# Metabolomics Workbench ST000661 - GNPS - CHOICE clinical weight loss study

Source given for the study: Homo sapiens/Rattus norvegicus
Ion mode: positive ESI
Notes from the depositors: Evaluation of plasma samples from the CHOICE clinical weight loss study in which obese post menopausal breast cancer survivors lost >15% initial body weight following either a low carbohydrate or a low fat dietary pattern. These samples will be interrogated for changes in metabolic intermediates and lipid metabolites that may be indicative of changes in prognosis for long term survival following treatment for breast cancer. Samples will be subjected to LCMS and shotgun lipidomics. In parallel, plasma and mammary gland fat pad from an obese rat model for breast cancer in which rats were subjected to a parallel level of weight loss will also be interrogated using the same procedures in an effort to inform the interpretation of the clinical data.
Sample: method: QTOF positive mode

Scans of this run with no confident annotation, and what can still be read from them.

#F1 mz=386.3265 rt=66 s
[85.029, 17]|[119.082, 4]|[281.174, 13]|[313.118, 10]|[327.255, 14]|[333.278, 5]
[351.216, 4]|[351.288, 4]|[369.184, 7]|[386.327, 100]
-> Best ion formula, uncertain: C22H44NO4+.

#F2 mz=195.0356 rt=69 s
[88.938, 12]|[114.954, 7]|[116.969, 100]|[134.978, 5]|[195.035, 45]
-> Likely inorganic or metal-containing ion. Estimated probability 0.80.

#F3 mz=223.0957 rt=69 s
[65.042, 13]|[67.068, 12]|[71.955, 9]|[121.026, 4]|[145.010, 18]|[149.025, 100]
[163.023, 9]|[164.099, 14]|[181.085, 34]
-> Ion formula C12H15O4+; adduct and structure open. Much of the strong signal is not assigned to this ion.

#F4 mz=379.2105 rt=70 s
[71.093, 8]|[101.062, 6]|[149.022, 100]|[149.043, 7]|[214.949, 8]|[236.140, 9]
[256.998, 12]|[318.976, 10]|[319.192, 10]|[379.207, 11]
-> Best ion formula, uncertain: C21H31O6+. A better scan would help confirm this.

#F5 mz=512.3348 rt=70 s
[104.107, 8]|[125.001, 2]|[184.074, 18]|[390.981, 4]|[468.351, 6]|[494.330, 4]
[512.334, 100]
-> A weak lead: LPC 16:0;O, C24H50NO8P, [M+H]+. Estimated probability 0.96.
Fragment ions: 104.107 = C5H14NO+ | 125.001 = C2H6O4P+ | 184.074 = C5H15NO4P+ | 512.334 = C24H51NO8P+ precursor

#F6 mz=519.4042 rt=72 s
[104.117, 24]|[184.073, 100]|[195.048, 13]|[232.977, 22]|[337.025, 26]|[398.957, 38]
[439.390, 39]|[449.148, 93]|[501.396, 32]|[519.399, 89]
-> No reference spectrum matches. No confident formula. Precursor loses H2O to 501.396. Small ions: 104.117 C4H14N3+.

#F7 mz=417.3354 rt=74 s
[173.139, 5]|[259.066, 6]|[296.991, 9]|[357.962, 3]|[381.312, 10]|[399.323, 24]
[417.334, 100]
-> Ion formula C27H45O3+; adduct and structure open. A better scan would help confirm this.

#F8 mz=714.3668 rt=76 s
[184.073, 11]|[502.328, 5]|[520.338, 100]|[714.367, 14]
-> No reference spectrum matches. Tentative formulas, best first: C33H57NNaO14+ (87% of fragment height); C35H56NO14+ (87% of fragment height).

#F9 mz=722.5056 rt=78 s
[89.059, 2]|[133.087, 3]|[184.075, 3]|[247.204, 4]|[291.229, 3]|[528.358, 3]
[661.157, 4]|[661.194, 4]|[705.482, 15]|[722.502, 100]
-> Best ion formula, uncertain: C37H72NO12+. Estimated probability 0.56.
Fragment ions: 89.059 = C4H9O2+ | 133.087 = C6H13O3+ | 184.075 = C12H10NO+ | 705.482 = C37H69O12+ (loss of NH3) | 722.502 = C37H72NO12+ precursor

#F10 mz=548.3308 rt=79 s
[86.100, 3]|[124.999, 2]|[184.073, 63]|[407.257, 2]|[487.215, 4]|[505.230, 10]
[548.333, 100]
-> Best ion formula, uncertain: C27H51NO8P+. Estimated probability 0.82.
Fragment ions: 184.073 = C5H15NO4P+ | 548.333 = C27H51NO8P+ precursor

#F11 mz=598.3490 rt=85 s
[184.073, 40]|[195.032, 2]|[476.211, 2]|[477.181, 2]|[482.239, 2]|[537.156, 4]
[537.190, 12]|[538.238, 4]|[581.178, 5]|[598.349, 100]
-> Best ion formula, uncertain: C31H53NO8P+. A better scan would help confirm this. Estimated probability 0.79.
Fragment ions: 184.073 = C5H15NO4P+ | 598.349 = C31H53NO8P+ precursor

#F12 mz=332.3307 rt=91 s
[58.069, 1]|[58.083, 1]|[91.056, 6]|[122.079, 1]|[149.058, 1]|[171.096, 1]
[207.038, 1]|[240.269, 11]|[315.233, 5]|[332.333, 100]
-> Ion formula C23H42N+; adduct and structure open. A better scan would help confirm this.

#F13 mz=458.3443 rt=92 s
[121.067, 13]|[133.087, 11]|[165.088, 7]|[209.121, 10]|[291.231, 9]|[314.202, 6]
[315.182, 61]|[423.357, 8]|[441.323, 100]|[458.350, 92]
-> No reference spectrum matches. Tentative formulas, best first: C25H48NO6+ (38% of fragment height).

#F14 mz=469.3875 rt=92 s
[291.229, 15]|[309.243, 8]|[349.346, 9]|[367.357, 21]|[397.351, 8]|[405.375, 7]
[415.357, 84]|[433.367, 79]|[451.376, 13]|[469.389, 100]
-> C28H53O5+; most likely C28H52O5 as [M+H]+. No structure assigned. Estimated probability 0.85.
Fragment ions: 309.243 = C19H33O3+ | 349.346 = C24H45O+ | 367.357 = C24H47O2+ | 405.375 = C27H49O2+ (loss of CH2O2 + H2O) | 415.357 = C28H47O2+ (loss of 3 H2O) | 433.367 = C28H49O3+ (loss of 2 H2O) | 469.389 = C28H53O5+ precursor

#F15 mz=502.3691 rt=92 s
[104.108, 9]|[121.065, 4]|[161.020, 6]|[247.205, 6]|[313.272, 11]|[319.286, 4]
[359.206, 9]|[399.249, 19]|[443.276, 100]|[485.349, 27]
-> Best ion formula, uncertain: C27H52NO7+.

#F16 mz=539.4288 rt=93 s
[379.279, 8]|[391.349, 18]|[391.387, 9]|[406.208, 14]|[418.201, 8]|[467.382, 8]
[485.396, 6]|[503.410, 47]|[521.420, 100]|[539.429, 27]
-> Best ion formula, uncertain: C32H59O6+. Estimated probability 0.80.
Fragment ions: 503.410 = C32H55O4+ (loss of 2 H2O) | 521.420 = C32H57O5+ (loss of H2O) | 539.429 = C32H59O6+ precursor

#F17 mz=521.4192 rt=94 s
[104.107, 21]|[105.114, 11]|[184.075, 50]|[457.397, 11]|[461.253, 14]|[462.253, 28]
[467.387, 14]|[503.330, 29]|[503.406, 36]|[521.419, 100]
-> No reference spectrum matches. No confident formula. Precursor loses 3 H2O to 467.387. Small ions: 105.114 C3H13N4+, 104.107 C5H14NO+.

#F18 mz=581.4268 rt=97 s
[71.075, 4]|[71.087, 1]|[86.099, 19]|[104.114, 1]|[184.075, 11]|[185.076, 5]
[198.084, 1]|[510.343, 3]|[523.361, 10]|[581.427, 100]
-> Best ion formula, uncertain: C29H62N2O7P+.

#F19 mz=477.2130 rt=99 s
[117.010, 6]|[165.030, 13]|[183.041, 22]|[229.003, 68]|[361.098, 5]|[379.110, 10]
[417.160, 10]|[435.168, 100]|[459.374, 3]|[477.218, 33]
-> Best ion formula, uncertain: C22H39O7P2+. Class: Benzene and substituted derivatives. Estimated probability 0.74.
Fragment ions: 165.030 = C5H10O4P+ | 229.003 = C5H11O6P2+ | 361.098 = C15H23O6P2+ | 417.160 = C19H31O6P2+ (loss of C3H8O) | 435.168 = C19H33O7P2+ (loss of C3H6) | 477.218 = C22H39O7P2+ precursor

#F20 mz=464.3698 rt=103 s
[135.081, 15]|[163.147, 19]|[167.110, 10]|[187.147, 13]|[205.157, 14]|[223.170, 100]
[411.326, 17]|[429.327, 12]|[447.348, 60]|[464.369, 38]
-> Best ion formula, uncertain: C28H50NO4+. A better scan would help confirm this. Estimated probability 0.89.
Fragment ions: 135.081 = C9H11O+ | 163.147 = C12H19+ | 223.170 = C14H23O2+ | 411.326 = C28H43O2+ (loss of 2 H2O + NH3) | 447.348 = C28H47O4+ (loss of NH3) | 464.369 = C28H50NO4+ precursor

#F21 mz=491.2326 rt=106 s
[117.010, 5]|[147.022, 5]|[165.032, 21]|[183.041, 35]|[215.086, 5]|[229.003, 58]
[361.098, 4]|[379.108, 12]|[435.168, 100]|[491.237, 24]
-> Best ion formula, uncertain: C23H41O7P2+. Estimated probability 0.59.
Fragment ions: 165.032 = C5H10O4P+ | 215.086 = C17H11+ | 229.003 = C5H11O6P2+ | 379.108 = C15H25O7P2+ | 435.168 = C19H33O7P2+ (loss of C4H8) | 491.237 = C23H41O7P2+ precursor

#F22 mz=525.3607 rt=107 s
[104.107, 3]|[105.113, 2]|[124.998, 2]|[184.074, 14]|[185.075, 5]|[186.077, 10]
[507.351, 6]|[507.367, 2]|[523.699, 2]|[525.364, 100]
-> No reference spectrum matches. No confident formula. Precursor loses H2O to 507.351. Small ions: 104.107 C5H14NO+.

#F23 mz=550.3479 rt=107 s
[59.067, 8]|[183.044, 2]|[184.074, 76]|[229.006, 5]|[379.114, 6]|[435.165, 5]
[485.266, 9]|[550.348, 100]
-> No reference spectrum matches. Tentative formulas, best first: C27H53NO8P+ (54% of fragment height).

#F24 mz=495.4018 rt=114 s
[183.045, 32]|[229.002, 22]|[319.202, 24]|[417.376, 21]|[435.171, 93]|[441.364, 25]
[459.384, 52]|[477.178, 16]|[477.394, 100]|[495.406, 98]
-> Best ion formula, uncertain: C30H55O5+. A better scan would help confirm this.

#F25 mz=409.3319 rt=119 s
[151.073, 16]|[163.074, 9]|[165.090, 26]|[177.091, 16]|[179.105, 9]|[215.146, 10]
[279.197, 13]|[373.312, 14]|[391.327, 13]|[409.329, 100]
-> Best ion formula, uncertain: C25H45O4+. A better scan would help confirm this.

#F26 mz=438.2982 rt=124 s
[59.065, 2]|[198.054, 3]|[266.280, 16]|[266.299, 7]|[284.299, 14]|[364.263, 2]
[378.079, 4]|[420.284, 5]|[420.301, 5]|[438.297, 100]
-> Best ion formula, uncertain: C21H45NO6P+. A better scan would help confirm this.

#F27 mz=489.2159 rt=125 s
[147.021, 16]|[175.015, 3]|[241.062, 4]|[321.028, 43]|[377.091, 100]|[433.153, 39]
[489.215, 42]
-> Best ion formula, uncertain: C23H39O7P2+. This ion alone may not settle the call. Estimated probability 0.80.
Fragment ions: 147.021 = C5H8O3P+ | 321.028 = C11H15O7P2+ | 377.091 = C15H23O7P2+ | 433.153 = C19H31O7P2+ (loss of C4H8) | 489.215 = C23H39O7P2+ precursor

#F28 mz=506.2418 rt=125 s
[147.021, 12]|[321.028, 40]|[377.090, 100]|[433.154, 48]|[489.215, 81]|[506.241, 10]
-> C23H42NO7P2+; most likely C23H38O7P2 as [M+NH4]+. No structure assigned. Estimated probability 0.81.
Fragment ions: 147.021 = C5H8O3P+ | 321.028 = C11H15O7P2+ | 377.090 = C15H23O7P2+ | 433.154 = C19H31O7P2+ (loss of C4H11N) | 489.215 = C23H39O7P2+ (loss of NH3) | 506.241 = C23H42NO7P2+ precursor
Possible structures for C23H38O7P2 [M+NH4]+ (probability): CC(C)(C)c1cc(C(C)(C)C)c(OP2OCC3(CO2)COP(=O)(O)OC3)c(C(C)(C)C)c1 (in silico) (0.18) | something else (0.82)

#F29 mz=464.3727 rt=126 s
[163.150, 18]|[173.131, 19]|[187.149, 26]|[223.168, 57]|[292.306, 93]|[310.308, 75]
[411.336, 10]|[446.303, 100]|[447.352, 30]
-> Best ion formula, uncertain: C28H50NO4+. A better scan would help confirm this.

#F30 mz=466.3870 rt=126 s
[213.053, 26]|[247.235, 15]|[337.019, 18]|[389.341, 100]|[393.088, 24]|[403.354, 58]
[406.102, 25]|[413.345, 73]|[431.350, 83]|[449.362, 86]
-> Best ion formula, uncertain: C28H52NO4+.

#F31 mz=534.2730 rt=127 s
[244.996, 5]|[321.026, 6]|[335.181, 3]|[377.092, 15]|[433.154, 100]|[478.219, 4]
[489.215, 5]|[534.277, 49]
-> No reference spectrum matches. Tentative formulas, best first: C29H41KN3O4+ (93% of fragment height). The first would be C29H41N3O4 as [M+K]+. Assuming C29H41KN3O4+: fragments: 489.215 C27H34KN2O4+, 433.154 C23H26KN2O4+, 377.092 C19H18KN2O4+, 321.026 C15H10KN2O4+, 244.996 C9H6KN2O4+.

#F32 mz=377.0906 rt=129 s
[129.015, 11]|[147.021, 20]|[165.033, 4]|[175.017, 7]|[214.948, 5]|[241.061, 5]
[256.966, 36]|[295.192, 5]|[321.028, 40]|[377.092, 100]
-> Probably not a sample metabolite as such: iron adduct ion, FeC17H23NO5+. Estimated probability 0.82.

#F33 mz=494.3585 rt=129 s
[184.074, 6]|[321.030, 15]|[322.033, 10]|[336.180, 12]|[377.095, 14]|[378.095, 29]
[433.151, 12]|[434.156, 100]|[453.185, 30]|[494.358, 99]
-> Best ion formula, uncertain: C25H53NO6P+. Much of the strong signal is not assigned to this ion.

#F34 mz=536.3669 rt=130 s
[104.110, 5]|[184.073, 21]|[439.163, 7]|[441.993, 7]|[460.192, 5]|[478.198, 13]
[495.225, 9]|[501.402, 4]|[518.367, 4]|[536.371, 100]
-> C27H55NO7P+; most likely C27H54NO7P as [M+H]+. No structure assigned.
